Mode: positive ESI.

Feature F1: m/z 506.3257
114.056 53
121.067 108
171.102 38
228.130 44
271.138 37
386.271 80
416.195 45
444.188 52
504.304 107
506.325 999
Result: Fragments with one fitting formula: 171.102 C9H15O3+, 114.056 C5H8NO2+. No formula scored well. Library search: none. RT 2.9 min.

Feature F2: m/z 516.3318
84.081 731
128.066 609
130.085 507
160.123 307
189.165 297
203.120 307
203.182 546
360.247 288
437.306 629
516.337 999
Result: Fragments with one fitting formula: 84.081 C5H10N+. No formula scored well. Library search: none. RT 3.0 min.

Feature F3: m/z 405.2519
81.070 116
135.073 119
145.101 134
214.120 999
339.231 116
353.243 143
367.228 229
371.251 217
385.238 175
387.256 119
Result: Fragments with one fitting formula: 145.101 C11H13+, 81.070 C6H9+. No formula scored well. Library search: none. RT 3.1 min.

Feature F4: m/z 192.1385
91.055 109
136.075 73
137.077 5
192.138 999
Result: Ion C12H18NO+, likely [M+H]+ of C12H17NO; structure open. RT 3.1 min.
Peak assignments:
  192.138 = C12H18NO+ (precursor)
  136.075 = C8H10NO+ (loss of C4H8)
  91.055 = C7H7+
Candidates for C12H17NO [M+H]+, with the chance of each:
  N-(2-methylpropyl)-2-phenylacetamide, CC(C)CNC(=O)Cc1ccccc1 27%
  N-butyl-2-phenylacetamide, CCCCNC(=O)Cc1ccccc1 5%
  N-tert-butyl-2-phenylacetamide, CC(C)(C)NC(=O)Cc1ccccc1 5%
  something else 63%

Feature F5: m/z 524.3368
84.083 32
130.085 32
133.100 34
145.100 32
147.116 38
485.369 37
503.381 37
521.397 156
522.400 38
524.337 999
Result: Fragments with one fitting formula: 147.116 C11H15+. No formula scored well. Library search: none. RT 3.1 min.

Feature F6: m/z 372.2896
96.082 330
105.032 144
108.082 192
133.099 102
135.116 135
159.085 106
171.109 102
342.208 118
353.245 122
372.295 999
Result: Fragments with one fitting formula: 135.116 C10H15+. No formula scored well. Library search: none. RT 3.1 min.

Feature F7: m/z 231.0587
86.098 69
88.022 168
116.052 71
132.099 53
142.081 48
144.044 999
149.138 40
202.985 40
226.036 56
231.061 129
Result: Ion formula probably C12H11N2OS+. The call may need more than this one scan. RT 3.1 min.
Peak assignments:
  231.061 = C12H11N2OS+ (precursor)
  144.044 = C9H6NO+ (loss of C3H5NS)
  88.022 = C3H6NS+
Candidates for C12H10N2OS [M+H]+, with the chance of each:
  3-(4,5-dihydro-1,3-thiazole-2-carbonyl)-1H-indole, O=C(C1=NCCS1)c1c[nH]c2ccccc12 40%
  something else 60%

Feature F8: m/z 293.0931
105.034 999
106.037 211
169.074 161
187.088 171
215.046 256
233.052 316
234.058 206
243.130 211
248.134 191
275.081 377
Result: Precursor loses C6H6 to 215.046. No formula scored well. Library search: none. RT 3.2 min.

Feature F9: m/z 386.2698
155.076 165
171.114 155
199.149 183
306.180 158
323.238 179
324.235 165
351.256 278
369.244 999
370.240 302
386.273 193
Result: Precursor loses NH3 to 369.244. No formula scored well. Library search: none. RT 3.2 min.

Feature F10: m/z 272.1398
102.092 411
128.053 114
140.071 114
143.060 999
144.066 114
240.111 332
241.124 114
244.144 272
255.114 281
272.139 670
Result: Ion formula probably C15H18N3O2+. RT 3.3 min.
Peak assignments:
  272.139 = C15H18N3O2+ (precursor)
  255.114 = C15H15N2O2+ (loss of NH3)
  244.144 = C14H18N3O+ (loss of CO)
  143.060 = C9H7N2+
  140.071 = C7H10NO2+
  102.092 = C5H12NO+

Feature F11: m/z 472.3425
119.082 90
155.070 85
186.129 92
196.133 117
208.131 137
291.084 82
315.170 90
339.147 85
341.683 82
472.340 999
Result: Ion formula probably C29H46NO4+. This ion alone may not settle the call. RT 3.3 min.

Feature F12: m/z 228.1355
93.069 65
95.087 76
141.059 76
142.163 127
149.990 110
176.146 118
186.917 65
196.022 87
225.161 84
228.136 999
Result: The ion is C13H19NNaO+. This ion alone may not settle the call. RT 3.3 min.

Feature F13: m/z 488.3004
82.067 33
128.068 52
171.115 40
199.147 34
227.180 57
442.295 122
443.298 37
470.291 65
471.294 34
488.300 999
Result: The ion is C28H42NO6+. RT 3.4 min.

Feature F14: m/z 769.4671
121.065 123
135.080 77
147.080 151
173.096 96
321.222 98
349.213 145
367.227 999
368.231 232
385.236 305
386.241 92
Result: Ion formula probably C48H65O8+. RT 3.4 min.
Peak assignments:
  385.236 = C24H33O4+
  367.227 = C24H31O3+
  321.222 = C23H29O+
  173.096 = C12H13O+
  147.080 = C10H11O+
  135.080 = C9H11O+
  121.065 = C8H9O+

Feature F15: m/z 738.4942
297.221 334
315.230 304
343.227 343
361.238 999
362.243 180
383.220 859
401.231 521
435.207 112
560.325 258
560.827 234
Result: Ion formula probably C44H68NO8+. This ion alone may not settle the call. RT 3.5 min.
Peak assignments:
  401.231 = C24H33O5+
  383.220 = C24H31O4+
  361.238 = C22H33O4+
  343.227 = C22H31O3+
  315.230 = C21H31O2+
  297.221 = C21H29O+

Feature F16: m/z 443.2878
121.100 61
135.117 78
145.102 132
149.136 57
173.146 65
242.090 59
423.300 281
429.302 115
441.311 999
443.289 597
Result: Ion formula probably C24H40N2NaO4+. This ion alone may not settle the call. Some main peaks are unassigned, so the spectrum may be mixed. RT 3.7 min.

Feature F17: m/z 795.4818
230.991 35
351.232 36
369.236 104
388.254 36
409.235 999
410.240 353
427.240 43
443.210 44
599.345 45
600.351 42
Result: Ion formula probably C48H68NaO8+. This ion alone may not settle the call. RT 3.8 min.

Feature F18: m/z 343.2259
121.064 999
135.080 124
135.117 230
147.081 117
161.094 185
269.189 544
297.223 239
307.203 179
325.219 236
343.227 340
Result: Ion C22H31O3+, likely [M+H]+ of C22H30O3; structure open. A better scan would help confirm this. RT 3.8 min.
Peak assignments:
  343.227 = C22H31O3+ (precursor)
  269.189 = C19H25O+ (loss of C3H6O2)
  147.081 = C10H11O+
  135.117 = C10H15+
  135.080 = C9H11O+
  121.064 = C8H9O+
Candidates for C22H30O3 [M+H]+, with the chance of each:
  boldenone propionate, CCC(=O)OC1CCC2C3CCC4=CC(=O)C=CC4(C)C3CCC12C 18%
  CC(=O)COC1CCC2C3CCC4=CC(=O)C=CC4(C)C3CCC12C 8%
  3-oxo-23,24-bisnorchola-1,4-dien-22-oate, CC(C(=O)O)C1CCC2C3CCC4=CC(=O)C=CC4(C)C3CCC12C 4%
  something else 70%

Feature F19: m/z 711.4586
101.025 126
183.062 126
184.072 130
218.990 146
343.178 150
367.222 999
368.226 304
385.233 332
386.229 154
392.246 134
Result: The ion is C44H64NaO6+. A better scan would help confirm this. RT 4.1 min.

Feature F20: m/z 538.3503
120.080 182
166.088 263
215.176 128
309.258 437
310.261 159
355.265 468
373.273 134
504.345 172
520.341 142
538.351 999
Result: Ion formula probably C33H48NO5+. A better scan would help confirm this. RT 4.1 min.

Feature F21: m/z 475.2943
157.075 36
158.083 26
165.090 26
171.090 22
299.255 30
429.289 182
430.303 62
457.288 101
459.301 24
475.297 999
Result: Precursor loses CH2O2 to 429.289. Fragments with one fitting formula: 157.075 C10H9N2+. No formula scored well. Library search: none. RT 4.3 min.

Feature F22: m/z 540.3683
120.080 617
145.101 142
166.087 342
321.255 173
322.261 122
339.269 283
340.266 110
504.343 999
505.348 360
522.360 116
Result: The ion is C33H50NO5+. A better scan would help confirm this. RT 4.5 min.

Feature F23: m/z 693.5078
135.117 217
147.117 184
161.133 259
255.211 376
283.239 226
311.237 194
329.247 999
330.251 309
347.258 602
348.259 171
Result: Ion formula probably C44H69O6+. Class: Steroids and steroid derivatives. RT 4.5 min.
Peak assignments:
  347.258 = C22H35O3+
  329.247 = C22H33O2+
  311.237 = C22H31O+
  255.211 = C19H27+
  161.133 = C12H17+
  147.117 = C11H15+
  135.117 = C10H15+

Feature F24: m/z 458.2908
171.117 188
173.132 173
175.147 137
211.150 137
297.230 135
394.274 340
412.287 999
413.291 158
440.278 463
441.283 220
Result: Ion formula probably C27H40NO5+. RT 4.6 min.

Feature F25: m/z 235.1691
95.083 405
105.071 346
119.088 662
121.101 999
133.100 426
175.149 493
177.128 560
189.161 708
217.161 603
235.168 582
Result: The ion is C15H23O2+. RT 4.7 min.

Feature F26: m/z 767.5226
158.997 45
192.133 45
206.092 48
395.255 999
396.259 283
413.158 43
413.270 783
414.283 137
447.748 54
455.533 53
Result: Ion formula probably C48H72NaO6+. RT 4.8 min.
Peak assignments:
  413.270 = C26H37O4+
  395.255 = C24H36NaO3+

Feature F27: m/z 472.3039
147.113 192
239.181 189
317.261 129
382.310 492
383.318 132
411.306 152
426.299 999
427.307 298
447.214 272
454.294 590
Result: Precursor loses H2O to 454.294, CH2O2 to 426.299. No formula scored well. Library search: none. RT 5.3 min.

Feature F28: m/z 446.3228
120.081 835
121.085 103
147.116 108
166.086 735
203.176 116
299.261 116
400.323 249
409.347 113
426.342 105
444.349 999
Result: Fragments with one fitting formula: 120.081 C8H10N+. No formula scored well. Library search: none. RT 5.7 min.

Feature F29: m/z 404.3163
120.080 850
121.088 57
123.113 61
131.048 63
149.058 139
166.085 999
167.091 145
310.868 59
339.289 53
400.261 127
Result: The ion is C25H42NO3+. A better scan would help confirm this. RT 6.7 min.

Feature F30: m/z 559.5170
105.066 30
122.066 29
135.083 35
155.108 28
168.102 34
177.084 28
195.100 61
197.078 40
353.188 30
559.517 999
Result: The ion is C34H68N2NaO2+. This ion alone may not settle the call. RT 7.5 min.

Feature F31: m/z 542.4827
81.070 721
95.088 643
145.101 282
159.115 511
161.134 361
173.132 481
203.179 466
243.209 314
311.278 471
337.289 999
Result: Fragments with one fitting formula: 173.132 C13H17+, 145.101 C11H13+, 81.070 C6H9+. No formula scored well. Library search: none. RT 9.7 min.

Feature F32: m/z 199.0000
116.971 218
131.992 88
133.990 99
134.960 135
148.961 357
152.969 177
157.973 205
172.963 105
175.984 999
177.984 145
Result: Reads as inorganic or metal-containing ion. RT 10.0 min.

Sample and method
Sample origin: Homo sapiens
Acquired on: maXis
Sample metadata: clinical group: healthy; method: reverse phase C18, ESI positive, maXis II; extract: methanol-water (1:1); material: feces
Dataset: twin study
